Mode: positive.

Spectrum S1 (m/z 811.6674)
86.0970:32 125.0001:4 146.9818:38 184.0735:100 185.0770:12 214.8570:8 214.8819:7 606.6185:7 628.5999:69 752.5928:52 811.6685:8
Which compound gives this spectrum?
Ion formula probably C45H93N2NaO6P+. Estimated probability 0.77. Elutes at 12.0 min.
Assigned peaks: 86.0970 C5H12N+; 146.9818 C2H5NaO4P+; 606.6185 C40H80NO2+; 752.5928 C42H84NNaO6P+ loss of C3H9N; 811.6685 precursor

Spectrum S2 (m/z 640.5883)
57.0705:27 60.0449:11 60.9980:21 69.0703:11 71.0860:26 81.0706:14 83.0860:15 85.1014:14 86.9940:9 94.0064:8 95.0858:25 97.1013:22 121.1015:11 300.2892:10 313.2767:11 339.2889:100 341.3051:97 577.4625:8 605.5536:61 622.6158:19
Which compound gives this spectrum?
Ion formula C39H78NO5+; adduct and structure open. Estimated probability 1.00. Elutes at 12.2 min.
Assigned peaks: 57.0705 C4H9+; 69.0703 C5H9+; 71.0860 C5H11+; 81.0706 C6H9+; 83.0860 C6H11+; 85.1014 C6H13+; 95.0858 C7H11+; 97.1013 C7H13+; 121.1015 C9H13+; 313.2767 C22H35N+•; 341.3051 C21H41O3+; 605.5536 C39H73O4+ loss of H2O + NH3

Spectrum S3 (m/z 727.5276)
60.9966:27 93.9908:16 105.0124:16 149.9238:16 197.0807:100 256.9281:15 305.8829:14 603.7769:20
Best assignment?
Ion formula probably C43H76KO6+. Elutes at 12.0 min.
Assigned peaks: 197.0807 C10H13O4+

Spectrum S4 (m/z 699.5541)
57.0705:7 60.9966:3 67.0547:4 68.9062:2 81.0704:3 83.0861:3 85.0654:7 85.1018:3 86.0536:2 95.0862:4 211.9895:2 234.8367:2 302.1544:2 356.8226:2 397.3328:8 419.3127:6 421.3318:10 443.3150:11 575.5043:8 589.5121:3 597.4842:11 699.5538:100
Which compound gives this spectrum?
Ion formula probably C42H76NaO6+. Elutes at 12.2 min.
Assigned peaks: 57.0705 C4H9+; 67.0547 C5H7+; 81.0704 C6H9+; 83.0861 C6H11+; 85.0654 C5H9O+; 85.1018 C6H13+; 95.0862 C7H11+; 397.3328 C24H45O4+; 443.3150 C26H44NaO4+; 699.5538 precursor

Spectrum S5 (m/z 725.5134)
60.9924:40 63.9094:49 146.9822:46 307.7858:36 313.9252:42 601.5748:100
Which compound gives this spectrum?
Ion formula C43H74KO6+; adduct and structure open. This ion alone may not settle the call. Some main peaks are unassigned, so the spectrum may be mixed. Elutes at 11.5 min.

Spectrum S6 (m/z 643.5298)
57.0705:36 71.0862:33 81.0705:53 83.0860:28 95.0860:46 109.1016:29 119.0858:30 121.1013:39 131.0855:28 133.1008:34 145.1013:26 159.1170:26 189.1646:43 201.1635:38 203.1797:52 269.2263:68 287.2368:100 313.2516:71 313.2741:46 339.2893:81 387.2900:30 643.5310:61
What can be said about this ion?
Ion formula C41H71O5+; adduct and structure open. Likely class: Glycerolipids. Estimated probability 1.00. Elutes at 10.9 min.
Assigned peaks: 57.0705 C4H9+; 71.0862 C5H11+; 81.0705 C6H9+; 83.0860 C6H11+; 95.0860 C7H11+; 109.1016 C8H13+; 119.0858 C9H11+; 121.1013 C9H13+; 131.0855 C10H11+; 133.1008 C10H13+; 145.1013 C11H13+; 159.1170 C12H15+; 189.1646 C14H21+; 203.1797 C15H23+; 269.2263 C20H29+; 313.2741 C19H37O3+; 339.2893 C21H39O3+; 387.2900 C25H39O3+; 643.5310 precursor

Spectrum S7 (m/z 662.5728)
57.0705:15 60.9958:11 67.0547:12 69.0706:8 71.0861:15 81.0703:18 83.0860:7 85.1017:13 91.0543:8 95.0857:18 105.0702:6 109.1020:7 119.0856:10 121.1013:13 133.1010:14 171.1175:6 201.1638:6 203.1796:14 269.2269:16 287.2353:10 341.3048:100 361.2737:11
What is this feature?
Ion formula probably C41H76NO5+. Elutes at 11.6 min.
Assigned peaks: 57.0705 C4H9+; 67.0547 C5H7+; 69.0706 C5H9+; 71.0861 C5H11+; 81.0703 C6H9+; 83.0860 C6H11+; 85.1017 C6H13+; 91.0543 C7H7+; 95.0857 C7H11+; 105.0702 C8H9+; 109.1020 C8H13+; 119.0856 C9H11+; 121.1013 C9H13+; 133.1010 C10H13+; 171.1175 C13H15+; 201.1638 C15H21+; 203.1796 C15H23+; 269.2269 C20H29+; 361.2737 C23H37O3+

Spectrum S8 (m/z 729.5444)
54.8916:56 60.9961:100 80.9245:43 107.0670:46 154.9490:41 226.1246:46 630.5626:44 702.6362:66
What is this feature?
Ion formula C43H78KO6+; adduct and structure open. This ion alone may not settle the call. Some main peaks are unassigned, so the spectrum may be mixed. Elutes at 12.5 min.

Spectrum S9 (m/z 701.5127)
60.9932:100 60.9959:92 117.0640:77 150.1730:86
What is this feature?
Ion formula C41H74KO6+; adduct and structure open. This ion alone may not settle the call. Some main peaks are unassigned, so the spectrum may be mixed. Elutes at 12.0 min.

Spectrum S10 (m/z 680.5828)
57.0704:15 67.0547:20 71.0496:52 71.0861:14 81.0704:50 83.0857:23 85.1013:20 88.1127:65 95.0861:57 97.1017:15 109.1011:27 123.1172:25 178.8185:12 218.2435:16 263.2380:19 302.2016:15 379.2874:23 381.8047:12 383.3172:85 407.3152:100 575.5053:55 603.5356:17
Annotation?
Ion formula C41H78NO6+; adduct and structure open. Estimated probability 0.99. Elutes at 12.1 min.
Assigned peaks: 57.0704 C4H9+; 67.0547 C5H7+; 71.0496 C4H7O+; 71.0861 C5H11+; 81.0704 C6H9+; 83.0857 C6H11+; 85.1013 C6H13+; 95.0861 C7H11+; 97.1017 C7H13+; 109.1011 C8H13+; 123.1172 C9H15+; 263.2380 C18H31O+; 383.3172 C23H43O4+; 575.5053 C37H67O4+; 603.5356 C39H71O4+ loss of C2H7NO2

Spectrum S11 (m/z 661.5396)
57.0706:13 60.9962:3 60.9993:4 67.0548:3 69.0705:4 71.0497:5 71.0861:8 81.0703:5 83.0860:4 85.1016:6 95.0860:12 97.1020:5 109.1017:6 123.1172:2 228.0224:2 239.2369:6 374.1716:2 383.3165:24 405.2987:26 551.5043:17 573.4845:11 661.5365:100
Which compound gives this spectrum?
Ion C39H74NaO6+, likely [M+Na]+ of C39H74O6; structure open. Likely class: Glycerolipids. Estimated probability 0.98. Elutes at 12.5 min.
Assigned peaks: 57.0706 C4H9+; 67.0548 C5H7+; 69.0705 C5H9+; 71.0497 C4H7O+; 71.0861 C5H11+; 81.0703 C6H9+; 83.0860 C6H11+; 85.1016 C6H13+; 95.0860 C7H11+; 97.1020 C7H13+; 109.1017 C8H13+; 123.1172 C9H15+; 239.2369 C16H31O+; 383.3165 C23H43O4+; 405.2987 C23H42NaO4+; 661.5365 precursor

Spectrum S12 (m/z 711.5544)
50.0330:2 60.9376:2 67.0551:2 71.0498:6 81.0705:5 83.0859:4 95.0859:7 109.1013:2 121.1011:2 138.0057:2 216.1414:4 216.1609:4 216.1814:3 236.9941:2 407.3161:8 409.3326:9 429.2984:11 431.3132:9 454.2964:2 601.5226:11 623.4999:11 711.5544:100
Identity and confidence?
Ion formula C43H76NaO6+; adduct and structure open. Estimated probability 0.98. Elutes at 12.0 min.
Assigned peaks: 67.0551 C5H7+; 71.0498 C4H7O+; 81.0705 C6H9+; 83.0859 C6H11+; 95.0859 C7H11+; 109.1013 C8H13+; 121.1011 C9H13+; 409.3326 C25H45O4+; 429.2984 C25H42NaO4+; 431.3132 C25H44NaO4+; 601.5226 C39H69O4+; 711.5544 precursor

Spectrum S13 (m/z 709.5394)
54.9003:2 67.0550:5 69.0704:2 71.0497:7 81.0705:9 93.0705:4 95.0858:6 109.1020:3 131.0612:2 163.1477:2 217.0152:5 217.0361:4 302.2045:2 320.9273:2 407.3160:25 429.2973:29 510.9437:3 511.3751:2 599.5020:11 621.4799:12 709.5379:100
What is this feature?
Ion formula C43H74NaO6+; adduct and structure open. Likely class: Glycerolipids. This ion alone may not settle the call. Estimated probability 0.97. Elutes at 11.4 min.
Assigned peaks: 67.0550 C5H7+; 69.0704 C5H9+; 71.0497 C4H7O+; 81.0705 C6H9+; 93.0705 C7H9+; 95.0858 C7H11+; 109.1020 C8H13+; 599.5020 C37H68NaO4+; 709.5379 precursor

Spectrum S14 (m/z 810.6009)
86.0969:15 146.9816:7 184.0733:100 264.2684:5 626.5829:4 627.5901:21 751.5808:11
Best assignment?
Ion C46H85NO8P+, likely [M+H]+ of C46H84NO8P; structure open. Likely class: Glycerophospholipids. Estimated probability 0.90. Elutes at 12.0 min.
Assigned peaks: 86.0969 C5H12N+; 184.0733 C5H15NO4P+

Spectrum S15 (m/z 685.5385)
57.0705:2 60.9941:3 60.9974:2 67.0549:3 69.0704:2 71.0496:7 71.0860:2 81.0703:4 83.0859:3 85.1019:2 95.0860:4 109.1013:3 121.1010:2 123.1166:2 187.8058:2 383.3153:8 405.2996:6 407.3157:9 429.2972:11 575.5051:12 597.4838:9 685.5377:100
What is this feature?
Ion formula probably C41H74NaO6+. Elutes at 11.9 min.
Assigned peaks: 57.0705 C4H9+; 67.0549 C5H7+; 69.0704 C5H9+; 71.0496 C4H7O+; 71.0860 C5H11+; 81.0703 C6H9+; 83.0859 C6H11+; 85.1019 C6H13+; 95.0860 C7H11+; 109.1013 C8H13+; 121.1010 C9H13+; 123.1166 C9H15+; 383.3153 C21H44NaO4+; 405.2996 C23H42NaO4+; 685.5377 precursor

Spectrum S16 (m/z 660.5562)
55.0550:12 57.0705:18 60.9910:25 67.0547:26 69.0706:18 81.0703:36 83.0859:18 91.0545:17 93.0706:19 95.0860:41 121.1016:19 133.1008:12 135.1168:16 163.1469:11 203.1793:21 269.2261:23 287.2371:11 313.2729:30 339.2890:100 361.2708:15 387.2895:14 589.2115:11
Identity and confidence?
Ion formula C41H74NO5+; adduct and structure open. Likely class: Glycerolipids. Estimated probability 1.00. Elutes at 10.9 min.
Assigned peaks: 55.0550 C4H7+; 57.0705 C4H9+; 67.0547 C5H7+; 69.0706 C5H9+; 81.0703 C6H9+; 83.0859 C6H11+; 91.0545 C7H7+; 93.0706 C7H9+; 95.0860 C7H11+; 121.1016 C9H13+; 133.1008 C10H13+; 135.1168 C10H15+; 203.1793 C15H23+; 287.2371 C20H31O+; 387.2895 C25H39O3+

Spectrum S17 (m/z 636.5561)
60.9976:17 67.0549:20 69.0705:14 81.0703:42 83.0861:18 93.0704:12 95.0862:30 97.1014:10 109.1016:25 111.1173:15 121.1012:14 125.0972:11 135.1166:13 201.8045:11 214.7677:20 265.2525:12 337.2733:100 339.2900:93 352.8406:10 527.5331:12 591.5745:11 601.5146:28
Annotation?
Ion formula C39H74NO5+; adduct and structure open. Estimated probability 1.00. Elutes at 11.1 min.
Assigned peaks: 67.0549 C5H7+; 69.0705 C5H9+; 81.0703 C6H9+; 83.0861 C6H11+; 93.0704 C7H9+; 95.0862 C7H11+; 97.1014 C7H13+; 109.1016 C8H13+; 111.1173 C8H15+; 121.1012 C9H13+; 125.0972 C8H13O+; 135.1166 C10H15+; 265.2525 C18H33O+; 339.2900 C21H39O3+

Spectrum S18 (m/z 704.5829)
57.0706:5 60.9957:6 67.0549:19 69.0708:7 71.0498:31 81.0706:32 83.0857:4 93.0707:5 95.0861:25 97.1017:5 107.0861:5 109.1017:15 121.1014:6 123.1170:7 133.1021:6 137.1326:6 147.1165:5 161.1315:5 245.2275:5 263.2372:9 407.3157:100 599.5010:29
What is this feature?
Ion formula probably C43H78NO6+. Elutes at 11.4 min.
Assigned peaks: 57.0706 C4H9+; 67.0549 C5H7+; 69.0708 C5H9+; 71.0498 C4H7O+; 81.0706 C6H9+; 83.0857 C6H11+; 93.0707 C7H9+; 95.0861 C7H11+; 97.1017 C7H13+; 107.0861 C8H11+; 109.1017 C8H13+; 121.1014 C9H13+; 123.1170 C9H15+; 133.1021 C10H13+; 137.1326 C10H17+; 147.1165 C11H15+; 245.2275 C18H29+; 263.2372 C18H31O+; 407.3157 C25H43O4+

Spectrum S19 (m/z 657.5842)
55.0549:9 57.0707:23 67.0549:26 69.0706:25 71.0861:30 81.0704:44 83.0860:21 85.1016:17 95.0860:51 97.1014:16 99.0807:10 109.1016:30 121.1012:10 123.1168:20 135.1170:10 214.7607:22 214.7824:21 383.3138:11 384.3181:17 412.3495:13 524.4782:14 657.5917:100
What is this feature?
Ion formula probably C39H78NO6+. Elutes at 12.3 min.

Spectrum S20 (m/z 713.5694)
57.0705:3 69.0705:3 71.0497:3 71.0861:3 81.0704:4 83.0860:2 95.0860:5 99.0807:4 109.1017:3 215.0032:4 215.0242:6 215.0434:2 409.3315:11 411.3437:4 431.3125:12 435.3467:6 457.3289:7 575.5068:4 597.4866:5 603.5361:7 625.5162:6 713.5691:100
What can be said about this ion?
Ion formula C43H78NaO6+; adduct and structure open. Likely class: Glycerolipids. Estimated probability 0.93. Elutes at 12.4 min.
Assigned peaks: 57.0705 C4H9+; 69.0705 C5H9+; 71.0497 C4H7O+; 71.0861 C5H11+; 81.0704 C6H9+; 83.0860 C6H11+; 95.0860 C7H11+; 99.0807 C6H11O+; 109.1017 C8H13+; 435.3467 C25H48NaO4+; 457.3289 C27H46NaO4+; 575.5068 C37H67O4+; 597.4866 C37H66NaO4+; 713.5691 precursor

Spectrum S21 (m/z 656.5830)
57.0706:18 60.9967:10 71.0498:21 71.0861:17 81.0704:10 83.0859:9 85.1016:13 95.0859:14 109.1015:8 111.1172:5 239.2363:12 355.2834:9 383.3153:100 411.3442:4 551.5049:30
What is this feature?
Ion formula C39H78NO6+; adduct and structure open. Likely class: Glycerolipids. Estimated probability 1.00. Elutes at 12.5 min.
Assigned peaks: 57.0706 C4H9+; 71.0498 C4H7O+; 71.0861 C5H11+; 81.0704 C6H9+; 83.0859 C6H11+; 85.1016 C6H13+; 95.0859 C7H11+; 109.1015 C8H13+; 111.1172 C8H15+; 551.5049 C35H67O4+

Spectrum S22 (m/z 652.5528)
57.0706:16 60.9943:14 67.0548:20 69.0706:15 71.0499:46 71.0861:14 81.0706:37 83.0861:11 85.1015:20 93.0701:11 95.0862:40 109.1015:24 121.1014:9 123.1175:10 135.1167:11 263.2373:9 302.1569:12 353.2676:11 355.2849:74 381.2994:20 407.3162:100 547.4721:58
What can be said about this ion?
Ion formula probably C39H74NO6+. Elutes at 11.3 min.
Assigned peaks: 57.0706 C4H9+; 67.0548 C5H7+; 69.0706 C5H9+; 71.0499 C4H7O+; 71.0861 C5H11+; 81.0706 C6H9+; 83.0861 C6H11+; 85.1015 C6H13+; 93.0701 C7H9+; 95.0862 C7H11+; 109.1015 C8H13+; 121.1014 C9H13+; 123.1175 C9H15+; 135.1167 C10H15+; 263.2373 C18H31O+; 355.2849 C21H39O4+; 407.3162 C25H43O4+; 547.4721 C35H63O4+

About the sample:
Organism or sample type: Mus musculus
Instrument: Thermo Q Exactive HF-X Orbitrap
Run details: strain: C57BL/6J; material: liver; extract: water/methanol/MTBE liquid-liquid partition; genotype: p53 K316P mutant; method: reversed phase C18 lipidomics, positive/negative switching; chromatography: Reversed phase; Acquity BEH C18 (100 x 2.1mm, 1.7um)
Project: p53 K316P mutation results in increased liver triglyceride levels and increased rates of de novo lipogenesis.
